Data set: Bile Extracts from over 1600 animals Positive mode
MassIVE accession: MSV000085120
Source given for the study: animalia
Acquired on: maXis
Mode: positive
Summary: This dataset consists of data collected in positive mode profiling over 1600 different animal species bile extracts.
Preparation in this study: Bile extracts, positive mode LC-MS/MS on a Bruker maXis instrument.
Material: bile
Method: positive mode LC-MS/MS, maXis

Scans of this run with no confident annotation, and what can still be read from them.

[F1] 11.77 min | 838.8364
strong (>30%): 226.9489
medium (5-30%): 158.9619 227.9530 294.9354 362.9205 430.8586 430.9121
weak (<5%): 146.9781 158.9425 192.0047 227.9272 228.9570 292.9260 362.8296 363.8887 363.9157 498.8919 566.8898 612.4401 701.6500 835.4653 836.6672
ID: Probably not a sample metabolite as such: salt cluster ion, C12H8O20F6Na11+.

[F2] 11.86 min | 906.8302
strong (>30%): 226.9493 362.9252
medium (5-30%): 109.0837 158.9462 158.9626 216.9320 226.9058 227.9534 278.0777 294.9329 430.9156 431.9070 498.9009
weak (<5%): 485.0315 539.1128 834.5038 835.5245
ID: Probably not a sample metabolite as such: salt cluster ion, C13H13O26Na14+.

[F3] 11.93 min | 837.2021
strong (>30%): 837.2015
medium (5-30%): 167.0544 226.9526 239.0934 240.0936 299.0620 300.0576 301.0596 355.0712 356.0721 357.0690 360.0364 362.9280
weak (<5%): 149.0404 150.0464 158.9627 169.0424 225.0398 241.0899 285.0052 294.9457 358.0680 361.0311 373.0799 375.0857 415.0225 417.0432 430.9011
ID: Likely siloxane background ion. A better scan would help confirm this.

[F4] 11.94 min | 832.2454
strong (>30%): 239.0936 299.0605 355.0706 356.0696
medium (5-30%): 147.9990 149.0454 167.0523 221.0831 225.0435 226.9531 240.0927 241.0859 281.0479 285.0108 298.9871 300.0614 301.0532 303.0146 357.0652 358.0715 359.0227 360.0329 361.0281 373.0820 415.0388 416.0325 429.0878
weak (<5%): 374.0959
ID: Likely siloxane background ion.

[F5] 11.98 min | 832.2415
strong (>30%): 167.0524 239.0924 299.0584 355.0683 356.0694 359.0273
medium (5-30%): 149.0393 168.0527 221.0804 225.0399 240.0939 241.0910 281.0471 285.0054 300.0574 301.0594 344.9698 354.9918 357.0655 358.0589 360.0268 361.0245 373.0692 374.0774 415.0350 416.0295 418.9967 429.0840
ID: Likely siloxane background ion.

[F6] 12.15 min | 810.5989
strong (>30%): 146.9777 184.0693 627.5327 [C41H71O4+] 751.5278 [C43H76O8P+ loss of C3H9N] 810.6047 [C46H85NO8P+ precursor]
medium (5-30%): 123.1131 164.9855 167.9736 200.9479 226.9532 336.9189 487.2258 605.5491 [C39H73O4+] 606.5474 [C38H72NO4+] 628.5355 671.4506 671.4964 [C38H72O7P+] 751.4213 752.5219 [C42H75NO8P+ loss of C4H10] 808.4977
weak (<5%): 109.0936 147.9785 467.2488 468.2576 605.4710 625.5172 649.5243 753.5347
ID: Composition C46H85NO8P+; not identified further. Class: Glycerophospholipids. A better scan would help confirm this.

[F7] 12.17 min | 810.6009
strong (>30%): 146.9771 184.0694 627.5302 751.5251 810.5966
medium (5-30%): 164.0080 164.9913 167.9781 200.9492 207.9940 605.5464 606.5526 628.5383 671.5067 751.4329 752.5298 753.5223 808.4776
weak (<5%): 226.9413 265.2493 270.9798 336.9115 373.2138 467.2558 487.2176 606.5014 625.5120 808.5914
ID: Composition C46H85NO8P+; not identified further. A better scan would help confirm this.

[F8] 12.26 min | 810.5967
strong (>30%): 146.9776 184.0697 605.5449 627.5312 751.5252 [C43H76O8P+ loss of C3H9N] 810.5951 [C46H85NO8P+ precursor]
medium (5-30%): 164.9879 200.9493 226.9471 467.2526 [C25H40O6P+] 606.5522 [C35H77NO4P+] 628.5347 629.5373 752.5300
weak (<5%): 111.1122 158.9611 185.0766 207.9942 265.2531 336.9210 607.5587 625.5186 671.5001 749.5026 751.3856 752.4211 753.5295 808.4881
ID: Composition C46H85NO8P+; not identified further. A better scan would help confirm this.

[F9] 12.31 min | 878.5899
strong (>30%): 146.9785 605.5448 627.5312 751.5146 810.5914 811.6007
medium (5-30%): 146.9322 164.9915 [C2H7NaO5P+] 184.0676 200.9472 226.9487 336.9252 404.9011 404.9290 467.2391 472.8927 514.8848 527.3031 606.5558 628.5331 752.5289 753.5153 808.4977 808.5979 809.4232 809.4962 810.4478 812.6065
ID: Tentative composition C47H86NNaO10P+. Another ion of the same compound would help confirm this.

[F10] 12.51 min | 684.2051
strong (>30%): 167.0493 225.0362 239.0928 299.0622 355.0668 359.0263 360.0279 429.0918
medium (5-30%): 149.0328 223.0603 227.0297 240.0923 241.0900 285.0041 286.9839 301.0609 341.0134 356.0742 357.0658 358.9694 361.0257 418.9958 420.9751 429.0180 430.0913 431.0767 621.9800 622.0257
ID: Likely siloxane background ion.

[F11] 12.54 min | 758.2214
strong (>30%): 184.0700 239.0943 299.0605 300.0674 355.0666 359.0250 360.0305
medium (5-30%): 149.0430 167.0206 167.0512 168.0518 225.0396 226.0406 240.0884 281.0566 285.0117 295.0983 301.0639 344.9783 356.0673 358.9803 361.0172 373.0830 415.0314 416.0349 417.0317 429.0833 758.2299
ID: Likely siloxane background ion.

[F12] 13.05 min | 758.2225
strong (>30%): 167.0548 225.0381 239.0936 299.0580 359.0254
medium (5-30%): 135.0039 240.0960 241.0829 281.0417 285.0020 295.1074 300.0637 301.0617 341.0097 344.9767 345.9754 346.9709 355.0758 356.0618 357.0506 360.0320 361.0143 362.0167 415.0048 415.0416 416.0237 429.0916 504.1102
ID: Likely siloxane background ion.

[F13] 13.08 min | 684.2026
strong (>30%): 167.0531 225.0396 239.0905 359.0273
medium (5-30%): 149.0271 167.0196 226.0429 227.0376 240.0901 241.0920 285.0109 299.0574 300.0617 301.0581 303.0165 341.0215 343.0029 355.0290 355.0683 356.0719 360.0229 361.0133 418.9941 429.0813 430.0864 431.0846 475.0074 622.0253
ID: Likely siloxane background ion.
